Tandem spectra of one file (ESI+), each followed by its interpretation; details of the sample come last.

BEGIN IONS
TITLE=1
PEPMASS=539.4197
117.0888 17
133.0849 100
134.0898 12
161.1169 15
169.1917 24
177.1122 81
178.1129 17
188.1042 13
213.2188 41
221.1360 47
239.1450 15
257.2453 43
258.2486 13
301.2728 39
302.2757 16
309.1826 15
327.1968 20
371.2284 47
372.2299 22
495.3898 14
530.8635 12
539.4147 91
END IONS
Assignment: C28H59O9+; most likely C28H58O9 as [M+H]+. No structure assigned. This scan alone may not settle the call. Elutes at 6.6 min.
Structure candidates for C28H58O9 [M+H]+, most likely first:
- Octaethylene glycol monododecyl ether, CCCCCCCCCCCCOCCOCCOCCOCCOCCOCCOCCOCCO 0.34
- other 0.66
Fragment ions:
- m/z 117.0888 C6H13O2+
- m/z 133.0849 C6H13O3+
- m/z 161.1169 C8H17O3+
- m/z 177.1122 C8H17O4+
- m/z 213.2188 C14H29O+
- m/z 221.1360 C10H21O5+
- m/z 239.1450 C10H23O6+
- m/z 257.2453 C16H33O2+
- m/z 301.2728 C18H37O3+
- m/z 327.1968 C14H31O8+
- m/z 371.2284 C16H35O9+
- m/z 495.3898 C26H55O8+ (loss of C2H4O)
- m/z 539.4147 C28H59O9+ precursor

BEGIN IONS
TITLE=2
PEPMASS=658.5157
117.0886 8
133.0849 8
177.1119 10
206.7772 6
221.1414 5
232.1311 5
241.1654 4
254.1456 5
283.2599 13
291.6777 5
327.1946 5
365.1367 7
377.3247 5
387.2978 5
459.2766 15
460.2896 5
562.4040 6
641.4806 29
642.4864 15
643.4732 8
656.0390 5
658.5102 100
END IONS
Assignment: C33H72NO11+; most likely C33H68O11 as [M+NH4]+. No structure assigned. This scan alone may not settle the call. Elutes at 6.6 min.
Structure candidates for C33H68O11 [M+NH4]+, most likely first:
- C13-Alcohol-10-ethoxylate, CCCCCCCCCCCCCOCCOCCOCCOCCOCCOCCOCCOCCOCCOCCO 0.30
- CC(C)CCCCCCCCCCOCCOCCOCCOCCOCCOCCOCCOCCOCCOCCO 0.08
- other 0.62
Fragment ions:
- m/z 117.0886 C6H13O2+
- m/z 133.0849 C6H13O3+
- m/z 177.1119 C8H17O4+
- m/z 232.1311 C14H18NO2+
- m/z 283.2599 C18H35O2+
- m/z 327.1946 C21H27O3+
- m/z 377.3247 C21H45O5+
- m/z 459.2766 C20H43O11+
- m/z 641.4806 C33H69O11+ (loss of NH3)
- m/z 658.5102 C33H72NO11+ precursor

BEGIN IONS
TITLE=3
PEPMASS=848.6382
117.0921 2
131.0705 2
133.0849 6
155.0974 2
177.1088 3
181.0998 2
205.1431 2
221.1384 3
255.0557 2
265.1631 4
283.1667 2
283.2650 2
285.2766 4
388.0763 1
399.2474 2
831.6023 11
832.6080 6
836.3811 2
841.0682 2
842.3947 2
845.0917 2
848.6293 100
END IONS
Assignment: C42H90NO15+; most likely C42H86O15 as [M+NH4]+. No structure assigned. This scan alone may not settle the call. Elutes at 7.2 min.
Structure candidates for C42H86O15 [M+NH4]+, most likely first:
- CCCCCCCCCCCCCCOCCOCCOCCOCCOCCOCCOCCOCCOCCOCCOCCOCCOCCOCCO 0.32
- other 0.68
Fragment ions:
- m/z 117.0921 C6H13O2+
- m/z 131.0705 C6H11O3+
- m/z 133.0849 C6H13O3+
- m/z 181.0998 C14H13+
- m/z 205.1431 C10H21O4+
- m/z 221.1384 C10H21O5+
- m/z 265.1631 C12H25O6+
- m/z 283.1667 C19H23O2+
- m/z 283.2650 C18H35O2+
- m/z 285.2766 C18H37O2+
- m/z 399.2474 C25H35O4+
- m/z 831.6023 C42H87O15+ (loss of NH3)
- m/z 848.6293 C42H90NO15+ precursor

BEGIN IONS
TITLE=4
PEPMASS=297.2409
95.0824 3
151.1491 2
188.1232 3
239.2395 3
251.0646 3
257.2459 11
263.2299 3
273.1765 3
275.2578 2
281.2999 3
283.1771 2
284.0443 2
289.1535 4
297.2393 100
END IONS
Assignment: Tentative composition C18H33O3+. This scan alone may not settle the call. Elutes at 6.7 min.

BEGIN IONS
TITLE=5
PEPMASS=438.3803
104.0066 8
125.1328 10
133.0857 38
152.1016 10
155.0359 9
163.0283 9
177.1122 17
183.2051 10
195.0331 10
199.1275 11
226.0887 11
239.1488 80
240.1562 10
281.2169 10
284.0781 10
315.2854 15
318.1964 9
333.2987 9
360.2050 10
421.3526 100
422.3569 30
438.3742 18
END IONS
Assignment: C23H52NO6+; most likely C23H48O6 as [M+NH4]+. No structure assigned. This scan alone may not settle the call. Elutes at 6.7 min.
Structure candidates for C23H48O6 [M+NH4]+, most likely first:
- 2-[2-[2-[2-(2-tridecoxyethoxy)ethoxy]ethoxy]ethoxy]ethanol, CCCCCCCCCCCCCOCCOCCOCCOCCOCCO 0.10
- CC(C)CCCCCCCCCCOCCOCCOCCOCCOCCO 0.03
- other 0.87
Fragment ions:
- m/z 125.1328 C9H17+
- m/z 239.1488 C10H23O6+
- m/z 333.2987 C19H41O4+
- m/z 421.3526 C23H49O6+ (loss of NH3)
- m/z 438.3742 C23H52NO6+ precursor

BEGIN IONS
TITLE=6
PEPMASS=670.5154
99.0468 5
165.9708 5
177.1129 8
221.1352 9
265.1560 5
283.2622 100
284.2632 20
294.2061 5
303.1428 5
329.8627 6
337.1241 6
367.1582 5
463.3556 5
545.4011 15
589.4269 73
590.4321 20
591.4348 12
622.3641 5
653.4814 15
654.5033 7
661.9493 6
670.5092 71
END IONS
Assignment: Tentatively CCCCCCCCCCCCCCCC(=O)OCCOCCOCCOCCOCCOCCOCCOCCOCCO or a related isomer (C34H68O11, [M+NH4]+). This scan alone may not settle the call. Elutes at 7.6 min.
Structure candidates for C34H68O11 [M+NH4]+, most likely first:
- CCCCCCCCCCCCCCCC(=O)OCCOCCOCCOCCOCCOCCOCCOCCOCCO 0.50
- other 0.50
Fragment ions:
- m/z 177.1129 C8H17O4+
- m/z 221.1352 C10H21O5+
- m/z 265.1560 C19H21O+
- m/z 283.2622 C18H35O2+
- m/z 294.2061 C17H28NO3+
- m/z 303.1428 C14H23O7+
- m/z 367.1582 C15H27O10+
- m/z 463.3556 C25H51O7+
- m/z 589.4269 C32H61O9+ (loss of C2H11NO2)
- m/z 653.4814 C34H69O11+ (loss of NH3)
- m/z 670.5092 C34H72NO11+ precursor

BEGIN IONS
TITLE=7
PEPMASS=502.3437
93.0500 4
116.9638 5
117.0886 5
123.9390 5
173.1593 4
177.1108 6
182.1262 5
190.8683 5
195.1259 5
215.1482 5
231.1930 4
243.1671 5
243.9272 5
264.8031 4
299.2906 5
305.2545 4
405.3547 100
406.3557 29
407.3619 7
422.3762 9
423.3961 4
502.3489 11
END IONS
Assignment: Tentative composition C23H52NO8S+. Elutes at 8.0 min.
Structure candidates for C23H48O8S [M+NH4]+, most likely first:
- CCCCCCCCCCCCCCCOCCOCCOCCOCCOS(=O)(=O)O 0.53
- other 0.47
Fragment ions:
- m/z 116.9638 C3HO3S+
- m/z 117.0886 C6H13O2+
- m/z 177.1108 C8H17O4+
- m/z 231.1930 C13H27O3+
- m/z 299.2906 C19H39O2+
- m/z 405.3547 C23H49O5+ (loss of H3NO3S)

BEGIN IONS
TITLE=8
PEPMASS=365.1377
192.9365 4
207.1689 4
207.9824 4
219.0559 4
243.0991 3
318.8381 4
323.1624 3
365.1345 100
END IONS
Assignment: Tentative composition C20H22NaO5+. This scan alone may not settle the call. Elutes at 8.8 min.

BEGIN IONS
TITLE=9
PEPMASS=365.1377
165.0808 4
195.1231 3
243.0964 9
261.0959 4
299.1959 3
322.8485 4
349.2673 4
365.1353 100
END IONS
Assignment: Tentative composition C20H22NaO5+. This scan alone may not settle the call. Elutes at 8.6 min.

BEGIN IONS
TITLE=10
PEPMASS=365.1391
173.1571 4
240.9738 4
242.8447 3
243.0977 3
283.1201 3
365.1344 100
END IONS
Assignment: Tentative composition C20H22NaO5+. This scan alone may not settle the call. Elutes at 8.7 min.

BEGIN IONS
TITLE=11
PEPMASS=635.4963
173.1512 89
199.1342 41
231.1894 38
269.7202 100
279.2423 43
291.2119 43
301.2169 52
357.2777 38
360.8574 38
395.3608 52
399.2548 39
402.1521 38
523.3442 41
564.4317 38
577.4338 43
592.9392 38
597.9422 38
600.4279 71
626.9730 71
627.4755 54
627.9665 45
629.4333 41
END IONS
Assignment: Tentative composition C37H67N2O6+. This ion alone may not settle the call. Elutes at 8.9 min.

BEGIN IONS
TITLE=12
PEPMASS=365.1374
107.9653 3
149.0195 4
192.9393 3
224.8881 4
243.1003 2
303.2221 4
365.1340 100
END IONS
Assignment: Tentative composition C20H22NaO5+. This scan alone may not settle the call. Elutes at 8.8 min.

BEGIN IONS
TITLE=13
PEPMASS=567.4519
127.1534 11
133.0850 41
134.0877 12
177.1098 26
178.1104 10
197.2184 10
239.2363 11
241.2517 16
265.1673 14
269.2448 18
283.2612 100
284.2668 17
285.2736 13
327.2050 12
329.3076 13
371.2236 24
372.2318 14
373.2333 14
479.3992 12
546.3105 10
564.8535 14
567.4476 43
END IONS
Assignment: Tentative composition C30H63O9+. This scan alone may not settle the call. Elutes at 7.3 min.
Structure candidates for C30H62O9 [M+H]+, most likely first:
- CCCCCCCCCCCCCCOCCOCCOCCOCCOCCOCCOCCOCCO 0.35
- CC(C)(C)OCCCCCCCCCCCCOCCOCCOCCOCCOCCOCCOCCO 0.05
- CCCCCCCCCCCCOCC(C)OCC(C)OCCOCCOCCOCCOCCOCCO 0.03
- other 0.57
Fragment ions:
- m/z 133.0850 C6H13O3+
- m/z 177.1098 C8H17O4+
- m/z 239.2363 C16H31O+
- m/z 241.2517 C16H33O+
- m/z 269.2448 C17H33O2+
- m/z 283.2612 C18H35O2+
- m/z 371.2236 C16H35O9+
- m/z 567.4476 C30H63O9+ precursor

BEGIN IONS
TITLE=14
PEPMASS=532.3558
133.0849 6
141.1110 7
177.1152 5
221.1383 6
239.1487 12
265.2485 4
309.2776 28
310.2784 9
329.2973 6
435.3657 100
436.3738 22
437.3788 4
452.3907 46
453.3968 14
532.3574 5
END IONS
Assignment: Tentative composition C24H54NO9S+. This scan alone may not settle the call. Elutes at 7.5 min.
Structure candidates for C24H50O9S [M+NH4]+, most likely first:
- CCCCCCCCCCCCCCOCCOCCOCCOCCOCCOS(=O)(=O)O 0.33
- other 0.67
Fragment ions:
- m/z 133.0849 C6H13O3+
- m/z 221.1383 C10H21O5+
- m/z 239.1487 C10H23O6+
- m/z 265.2485 C18H33O+
- m/z 435.3657 C24H51O6+ (loss of H3NO3S)

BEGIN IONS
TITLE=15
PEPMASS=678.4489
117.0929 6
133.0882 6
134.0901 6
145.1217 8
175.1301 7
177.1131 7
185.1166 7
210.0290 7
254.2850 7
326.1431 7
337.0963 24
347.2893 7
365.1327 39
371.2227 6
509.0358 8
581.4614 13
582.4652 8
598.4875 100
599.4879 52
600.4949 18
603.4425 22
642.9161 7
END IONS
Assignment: Tentative composition C31H68NO12S+. This ion alone may not settle the call. Elutes at 8.2 min.

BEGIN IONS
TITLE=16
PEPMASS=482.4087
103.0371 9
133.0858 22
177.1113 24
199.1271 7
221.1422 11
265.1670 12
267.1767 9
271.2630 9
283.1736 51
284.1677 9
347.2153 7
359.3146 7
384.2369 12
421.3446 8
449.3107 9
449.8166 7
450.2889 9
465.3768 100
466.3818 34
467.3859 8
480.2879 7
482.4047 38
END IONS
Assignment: Tentative composition C25H56NO7+. This scan alone may not settle the call. Elutes at 6.6 min.
Structure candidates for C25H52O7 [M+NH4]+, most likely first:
- CCCCCCCCCCCCCOCCOCCOCCOCCOCCOCCO 0.24
- CC(C)CCCCCCCCCCOCCOCCOCCOCCOCCOCCO 0.11
- other 0.65
Fragment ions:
- m/z 103.0371 C4H7O3+
- m/z 267.1767 C12H27O6+
- m/z 283.1736 C12H27O7+
- m/z 284.1677 C11H26NO7+
- m/z 465.3768 C25H53O7+ (loss of NH3)
- m/z 482.4047 C25H56NO7+ precursor

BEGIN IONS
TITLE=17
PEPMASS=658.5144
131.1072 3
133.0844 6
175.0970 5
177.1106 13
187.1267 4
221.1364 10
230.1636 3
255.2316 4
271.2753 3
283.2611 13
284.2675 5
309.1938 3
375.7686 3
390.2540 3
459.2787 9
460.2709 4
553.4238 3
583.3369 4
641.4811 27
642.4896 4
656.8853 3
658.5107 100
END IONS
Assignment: C33H72NO11+; most likely C33H68O11 as [M+NH4]+. No structure assigned. Likely class: Organooxygen compounds. This scan alone may not settle the call. Elutes at 6.7 min.
Structure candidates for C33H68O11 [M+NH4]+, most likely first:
- C13-Alcohol-10-ethoxylate, CCCCCCCCCCCCCOCCOCCOCCOCCOCCOCCOCCOCCOCCOCCO 0.33
- CC(C)CCCCCCCCCCOCCOCCOCCOCCOCCOCCOCCOCCOCCOCCO 0.09
- other 0.58
Fragment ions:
- m/z 131.1072 C7H15O2+
- m/z 133.0844 C6H13O3+
- m/z 175.0970 C8H15O4+
- m/z 177.1106 C8H17O4+
- m/z 221.1364 C10H21O5+
- m/z 255.2316 C16H31O2+
- m/z 283.2611 C18H35O2+
- m/z 459.2787 C20H43O11+
- m/z 460.2709 C19H42NO11+
- m/z 553.4238 C29H61O9+
- m/z 641.4811 C33H69O11+ (loss of NH3)
- m/z 658.5107 C33H72NO11+ precursor

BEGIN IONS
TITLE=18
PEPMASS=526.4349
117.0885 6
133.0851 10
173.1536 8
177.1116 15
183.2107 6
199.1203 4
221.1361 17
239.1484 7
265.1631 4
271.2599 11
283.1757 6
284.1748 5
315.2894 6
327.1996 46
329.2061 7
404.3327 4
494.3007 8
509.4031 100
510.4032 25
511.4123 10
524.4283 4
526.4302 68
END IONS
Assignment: Tentative composition C27H60NO8+. This scan alone may not settle the call. Elutes at 6.7 min.
Fragment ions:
- m/z 117.0885 C6H13O2+
- m/z 173.1536 C10H21O2+
- m/z 183.2107 C13H27+
- m/z 239.1484 C10H23O6+
- m/z 265.1631 C12H25O6+
- m/z 271.2599 C17H35O2+
- m/z 283.1757 C12H27O7+
- m/z 327.1996 C14H31O8+
- m/z 509.4031 C27H57O8+ (loss of NH3)
- m/z 510.4032 C26H56NO8+ (loss of CH4)

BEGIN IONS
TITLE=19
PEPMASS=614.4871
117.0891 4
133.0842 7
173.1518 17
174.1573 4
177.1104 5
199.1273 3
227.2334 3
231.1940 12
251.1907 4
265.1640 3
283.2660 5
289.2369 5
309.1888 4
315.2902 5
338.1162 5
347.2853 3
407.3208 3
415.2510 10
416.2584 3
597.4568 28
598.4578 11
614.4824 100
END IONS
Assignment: C31H68NO10+; most likely C31H64O10 as [M+NH4]+. No structure assigned. Likely class: Organooxygen compounds. This scan alone may not settle the call. Elutes at 6.7 min.
Structure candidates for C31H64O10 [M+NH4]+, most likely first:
- CCCCCCCCCCCCCOCCOCCOCCOCCOCCOCCOCCOCCOCCO 0.30
- CC(C)CCCCCCCCCCOCCOCCOCCOCCOCCOCCOCCOCCOCCO 0.06
- CCCCCCCCCCC(C)COCCOCCOCCOCCOCCOCCOCCOCCOCCO 0.04
- other 0.60
Fragment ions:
- m/z 117.0891 C6H13O2+
- m/z 133.0842 C6H13O3+
- m/z 173.1518 C10H21O2+
- m/z 177.1104 C8H17O4+
- m/z 227.2334 C15H31O+
- m/z 231.1940 C13H27O3+
- m/z 265.1640 C12H25O6+
- m/z 289.2369 C16H33O4+
- m/z 309.1888 C14H29O7+
- m/z 415.2510 C18H39O10+
- m/z 597.4568 C31H65O10+ (loss of NH3)
- m/z 614.4824 C31H68NO10+ precursor

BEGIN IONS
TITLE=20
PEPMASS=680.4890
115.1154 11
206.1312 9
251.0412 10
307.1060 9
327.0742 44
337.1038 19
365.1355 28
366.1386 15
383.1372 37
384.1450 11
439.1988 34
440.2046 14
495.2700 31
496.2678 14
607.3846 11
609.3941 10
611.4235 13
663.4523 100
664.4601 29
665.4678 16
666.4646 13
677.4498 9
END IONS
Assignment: [M+NH4]+ of C42H63O4P, probably Tris(2,4-di-tert-butylphenyl)phosphate, CC(C)(C)c1ccc(OP(=O)(Oc2ccc(C(C)(C)C)cc2C(C)(C)C)Oc2ccc(C(C)(C)C)cc2C(C)(C)C)c(C(C)(C)C)c1. Elutes at 8.8 min.
Structure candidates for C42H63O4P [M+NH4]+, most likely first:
- Tris(2,4-di-tert-butylphenyl)phosphate, CC(C)(C)c1ccc(OP(=O)(Oc2ccc(C(C)(C)C)cc2C(C)(C)C)Oc2ccc(C(C)(C)C)cc2C(C)(C)C)c(C(C)(C)C)c1 0.79
- other 0.21
Fragment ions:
- m/z 307.1060 C16H20O4P+
- m/z 327.0742 C18H16O4P+
- m/z 383.1372 C22H24O4P+
- m/z 439.1988 C26H32O4P+
- m/z 607.3846 C38H56O4P+ (loss of C4H11N)
- m/z 611.4235 C38H60O4P+ (loss of C4H7N)
- m/z 663.4523 C42H64O4P+ (loss of NH3)
- m/z 666.4646 C41H65NO4P+ (loss of CH2)

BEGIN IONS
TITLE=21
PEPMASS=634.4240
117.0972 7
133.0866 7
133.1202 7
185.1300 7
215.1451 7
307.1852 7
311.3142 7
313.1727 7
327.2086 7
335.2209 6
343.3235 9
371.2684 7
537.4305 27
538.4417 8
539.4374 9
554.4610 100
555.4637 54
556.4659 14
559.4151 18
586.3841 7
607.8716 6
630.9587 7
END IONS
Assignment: Tentative composition C29H64NO11S+. This scan alone may not settle the call. Elutes at 8.2 min.

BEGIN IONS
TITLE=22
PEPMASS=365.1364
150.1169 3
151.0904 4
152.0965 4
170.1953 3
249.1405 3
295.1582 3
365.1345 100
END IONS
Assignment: Tentative composition C20H22NaO5+. This scan alone may not settle the call. Elutes at 9.4 min.

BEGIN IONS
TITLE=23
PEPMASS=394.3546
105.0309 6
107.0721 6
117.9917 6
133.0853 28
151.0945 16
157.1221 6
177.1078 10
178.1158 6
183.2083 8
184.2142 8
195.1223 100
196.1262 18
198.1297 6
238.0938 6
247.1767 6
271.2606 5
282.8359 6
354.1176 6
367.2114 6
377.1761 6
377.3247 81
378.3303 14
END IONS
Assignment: C21H48NO5+; most likely C21H44O5 as [M+NH4]+. No structure assigned. Elutes at 6.8 min.
Structure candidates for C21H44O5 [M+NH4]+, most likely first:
- 2-[2-[2-(2-tridecoxyethoxy)ethoxy]ethoxy]ethanol, CCCCCCCCCCCCCOCCOCCOCCOCCO 0.10
- other 0.90
Fragment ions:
- m/z 151.0945 C6H15O4+
- m/z 157.1221 C9H17O2+
- m/z 183.2083 C13H27+
- m/z 195.1223 C8H19O5+
- m/z 377.3247 C21H45O5+ (loss of NH3)

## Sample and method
Source: Homo sapiens
Acquired on: maXis
Study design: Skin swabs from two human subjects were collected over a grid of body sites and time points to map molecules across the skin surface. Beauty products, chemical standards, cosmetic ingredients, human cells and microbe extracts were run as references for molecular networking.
Material: skin swab
Dataset: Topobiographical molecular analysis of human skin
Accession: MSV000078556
